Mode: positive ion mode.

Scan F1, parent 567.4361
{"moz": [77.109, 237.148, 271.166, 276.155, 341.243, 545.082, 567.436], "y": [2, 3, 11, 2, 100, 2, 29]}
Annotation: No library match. Tentative formulas, best first: C32H59N2O6+ 0.41. It comes off at 12.3 min.

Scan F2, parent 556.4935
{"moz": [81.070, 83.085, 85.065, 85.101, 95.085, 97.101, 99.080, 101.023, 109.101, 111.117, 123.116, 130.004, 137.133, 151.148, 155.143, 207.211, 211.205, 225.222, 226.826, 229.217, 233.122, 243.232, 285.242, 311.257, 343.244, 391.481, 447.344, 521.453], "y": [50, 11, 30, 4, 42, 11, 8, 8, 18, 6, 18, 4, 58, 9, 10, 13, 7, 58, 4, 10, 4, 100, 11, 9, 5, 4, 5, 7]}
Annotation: Tentative composition C33H66NO5+. It comes off at 11.5 min.
Peaks: 81.070 = C6H9+ | 83.085 = C6H11+ | 85.065 = C5H9O+ | 85.101 = C6H13+ | 95.085 = C7H11+ | 97.101 = C7H13+ | 99.080 = C6H11O+ | 101.023 = C4H5O3+ | 109.101 = C8H13+ | 111.117 = C8H15+ | 123.116 = C9H15+ | 137.133 = C10H17+ | 151.148 = C11H19+ | 155.143 = C10H19O+ | 207.211 = C15H27+ | 211.205 = C14H27O+ | 225.222 = C15H29O+ | 229.217 = C14H29O2+ | 243.232 = C15H31O2+ | 285.242 = C17H33O3+ | 311.257 = C19H35O3+

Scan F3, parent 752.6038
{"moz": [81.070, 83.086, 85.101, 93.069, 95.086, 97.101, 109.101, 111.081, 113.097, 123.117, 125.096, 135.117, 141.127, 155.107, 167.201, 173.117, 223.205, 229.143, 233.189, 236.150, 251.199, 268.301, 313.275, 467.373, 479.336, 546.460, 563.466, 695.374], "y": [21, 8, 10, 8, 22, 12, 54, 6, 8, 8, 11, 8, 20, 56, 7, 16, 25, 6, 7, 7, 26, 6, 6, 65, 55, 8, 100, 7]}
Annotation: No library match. Tentative formulas, best first: C44H82NO8+ 0.86. If right, neutral C44H81NO8, [M+H]+. If C44H82NO8+: main product ions: 563.466 C35H63O5+, 479.336 C28H47O6+, 467.373 C28H51O5+, 313.275 C19H37O3+, 268.301 C18H38N+, 251.199 C16H27O2+, 236.150 C10H22NO5+, 233.189 C16H25O+, 229.143 C12H21O4+, 223.205 C15H27O+, 173.117 C9H17O3+, 155.107 C9H15O2+, 141.127 C9H17O+, 135.117 C10H15+, 125.096 C8H13O+, 123.117 C9H15+, 113.097 C7H13O+, 111.081 C7H11O+, 109.101 C8H13+, 97.101 C7H13+, 95.086 C7H11+, 93.069 C7H9+, 85.101 C6H13+, 83.086 C6H11+, 81.070 C6H9+. It comes off at 11.4 min.

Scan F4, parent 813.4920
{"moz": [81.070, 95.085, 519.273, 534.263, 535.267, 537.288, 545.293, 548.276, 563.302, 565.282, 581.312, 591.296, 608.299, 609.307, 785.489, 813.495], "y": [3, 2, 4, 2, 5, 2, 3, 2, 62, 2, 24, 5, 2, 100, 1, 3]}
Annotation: Tentative composition C51H65N4O5+. Another ion of the same compound would help confirm this. (p = 0.70). It comes off at 11.0 min.
Peaks: 563.302 = C35H39N4O3+ | 581.312 = C35H41N4O4+ | 591.296 = C36H39N4O4+ | 609.307 = C36H41N4O5+ | 813.495 = C51H65N4O5+ precursor

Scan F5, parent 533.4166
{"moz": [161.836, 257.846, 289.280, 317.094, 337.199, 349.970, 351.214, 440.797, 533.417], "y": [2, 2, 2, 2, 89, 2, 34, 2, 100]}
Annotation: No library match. Tentative formulas, best first: C28H57N2O7+ 0.19. It comes off at 11.0 min.

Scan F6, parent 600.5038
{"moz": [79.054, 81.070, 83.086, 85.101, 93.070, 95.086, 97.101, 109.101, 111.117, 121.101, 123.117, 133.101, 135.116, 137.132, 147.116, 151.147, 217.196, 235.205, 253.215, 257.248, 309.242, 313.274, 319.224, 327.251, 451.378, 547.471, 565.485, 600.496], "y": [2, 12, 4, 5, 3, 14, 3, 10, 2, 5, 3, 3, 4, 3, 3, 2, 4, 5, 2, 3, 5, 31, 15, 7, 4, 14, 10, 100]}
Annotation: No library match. No confident formula. Small ions: 151.147 C11H19+, 147.116 C11H15+, 137.132 C10H17+, 135.116 C10H15+, 133.101 C10H13+, 123.117 C9H15+, 121.101 C9H13+, 111.117 C8H15+, 109.101 C8H13+, 97.101 C7H13+, 95.086 C7H11+, 93.070 C7H9+, 85.101 C6H13+, 83.086 C6H11+, 81.070 C6H9+, 79.054 C6H7+. It comes off at 10.9 min.

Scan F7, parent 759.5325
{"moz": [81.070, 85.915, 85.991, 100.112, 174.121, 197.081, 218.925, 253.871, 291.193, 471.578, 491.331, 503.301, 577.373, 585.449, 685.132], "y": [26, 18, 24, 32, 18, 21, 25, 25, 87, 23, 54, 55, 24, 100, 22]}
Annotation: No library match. No confident formula. Small ions: 100.112 C6H14N+, 81.070 C6H9+. It comes off at 10.7 min.

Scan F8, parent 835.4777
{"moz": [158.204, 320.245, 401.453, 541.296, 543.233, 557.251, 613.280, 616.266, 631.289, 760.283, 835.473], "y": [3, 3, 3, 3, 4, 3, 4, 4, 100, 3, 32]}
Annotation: C51H64N4NaO5+; most likely C51H64N4O5 as [M+Na]+. No structure assigned. (p = 0.74). It comes off at 10.9 min.
Chance of each structure for C51H64N4O5 [M+Na]+: CCc1c2c3[nH]c1cc1nc(cc4[nH]c(cc5nc(c3CC2=O)C(CCC(=O)OCC=C(C)CCC=C(C)CCC=C(C)C)C5C)c(C)c4C(C)O)C(C=O)=C1CC(C)C: 27% | CCCC1=C(C=O)c2cc3[nH]c(c(C)c4nc(c5c6[nH]c(cc1n2)c(CC)c6C(=O)C5)C(CCC(=O)OCC=C(C)CCC=C(C)CCC=C(C)C)C4C)c(C)c3C(C)O: 5% | something else: 68%

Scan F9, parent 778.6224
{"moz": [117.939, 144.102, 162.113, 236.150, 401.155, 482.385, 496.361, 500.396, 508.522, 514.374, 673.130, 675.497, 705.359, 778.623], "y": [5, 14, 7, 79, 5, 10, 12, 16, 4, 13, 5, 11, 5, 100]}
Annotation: Tentative composition C46H84NO8+. It comes off at 10.6 min.
Peaks: 144.102 = C7H14NO2+ | 162.113 = C7H16NO3+ | 236.150 = C10H22NO5+ | 482.385 = C28H52NO5+ | 496.361 = C28H50NO6+ | 500.396 = C28H54NO6+ | 514.374 = C28H52NO7+ | 778.623 = C46H84NO8+ precursor

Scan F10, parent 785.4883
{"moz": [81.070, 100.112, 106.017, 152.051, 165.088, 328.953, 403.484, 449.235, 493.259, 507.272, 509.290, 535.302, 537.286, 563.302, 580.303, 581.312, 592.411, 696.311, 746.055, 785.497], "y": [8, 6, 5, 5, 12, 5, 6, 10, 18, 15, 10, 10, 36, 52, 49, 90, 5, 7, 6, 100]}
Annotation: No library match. No confident formula. Small ions: 100.112 C6H14N+, 81.070 C6H9+. It comes off at 10.9 min.

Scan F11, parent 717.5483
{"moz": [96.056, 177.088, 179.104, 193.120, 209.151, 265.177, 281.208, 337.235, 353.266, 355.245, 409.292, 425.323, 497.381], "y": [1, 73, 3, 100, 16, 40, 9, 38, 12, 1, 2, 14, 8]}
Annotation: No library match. Tentative formulas, best first: C38H78NaO10+ 0.21. It comes off at 11.0 min.

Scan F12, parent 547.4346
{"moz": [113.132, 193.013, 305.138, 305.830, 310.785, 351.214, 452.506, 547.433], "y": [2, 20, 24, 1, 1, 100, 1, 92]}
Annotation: C32H60NaO5+; most likely C32H60O5 as [M+Na]+. No structure assigned. Another ion of the same compound would help confirm this. (p = 0.87). It comes off at 11.2 min.
Peaks: 351.214 = C18H32NaO5+ | 547.433 = C32H60NaO5+ precursor

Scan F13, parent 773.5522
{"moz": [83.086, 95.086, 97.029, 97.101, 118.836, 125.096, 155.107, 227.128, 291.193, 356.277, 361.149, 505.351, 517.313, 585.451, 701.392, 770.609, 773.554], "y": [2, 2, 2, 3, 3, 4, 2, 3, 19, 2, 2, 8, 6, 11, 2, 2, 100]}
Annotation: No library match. No confident formula. Small ions: 155.107 C9H15O2+, 97.101 C7H13+, 97.029 C5H5O2+, 95.086 C7H11+, 83.086 C6H11+. It comes off at 10.8 min.

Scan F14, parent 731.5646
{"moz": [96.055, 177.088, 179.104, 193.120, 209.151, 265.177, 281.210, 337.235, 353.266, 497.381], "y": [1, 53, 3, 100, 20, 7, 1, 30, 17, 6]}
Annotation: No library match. Tentative formulas, best first: C39H80NaO10+ 0.20. It comes off at 10.9 min.

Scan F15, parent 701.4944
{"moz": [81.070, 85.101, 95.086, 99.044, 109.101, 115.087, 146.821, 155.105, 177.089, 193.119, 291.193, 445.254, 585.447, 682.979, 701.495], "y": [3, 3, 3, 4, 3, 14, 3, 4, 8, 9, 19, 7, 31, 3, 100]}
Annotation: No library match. No confident formula. Small ions: 115.087 C5H11N2O+, 109.101 C8H13+, 95.086 C7H11+, 85.101 C6H13+, 81.070 C6H9+. It comes off at 10.7 min.

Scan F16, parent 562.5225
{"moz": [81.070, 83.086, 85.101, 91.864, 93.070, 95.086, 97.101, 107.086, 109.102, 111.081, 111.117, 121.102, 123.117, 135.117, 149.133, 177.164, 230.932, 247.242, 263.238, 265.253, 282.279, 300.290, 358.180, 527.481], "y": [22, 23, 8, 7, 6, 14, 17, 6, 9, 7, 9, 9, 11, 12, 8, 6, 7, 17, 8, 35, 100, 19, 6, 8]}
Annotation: Tentative composition C36H68NO3+. A better scan would help confirm this. (p = 0.71). It comes off at 10.8 min.
Peaks: 81.070 = C6H9+ | 83.086 = C6H11+ | 85.101 = C6H13+ | 93.070 = C7H9+ | 95.086 = C7H11+ | 97.101 = C7H13+ | 107.086 = C8H11+ | 109.102 = C8H13+ | 111.081 = C7H11O+ | 111.117 = C8H15+ | 121.102 = C9H13+ | 123.117 = C9H15+ | 135.117 = C10H15+ | 149.133 = C11H17+ | 177.164 = C13H21+ | 247.242 = C18H31+ | 263.238 = C18H31O+ | 265.253 = C18H33O+ | 282.279 = C18H36NO+ | 300.290 = C18H38NO2+ | 527.481 = C36H63O2+ (loss of H2O + NH3)

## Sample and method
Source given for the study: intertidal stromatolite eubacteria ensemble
Instrument: Q Exactive
Preparation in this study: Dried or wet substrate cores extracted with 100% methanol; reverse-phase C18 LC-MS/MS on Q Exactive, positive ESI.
Sample metadata: method: C18 reverse phase, positive ESI, Q Exactive; core depth: top; material: stromatolite substrate core; extract: methanol (100%)
Data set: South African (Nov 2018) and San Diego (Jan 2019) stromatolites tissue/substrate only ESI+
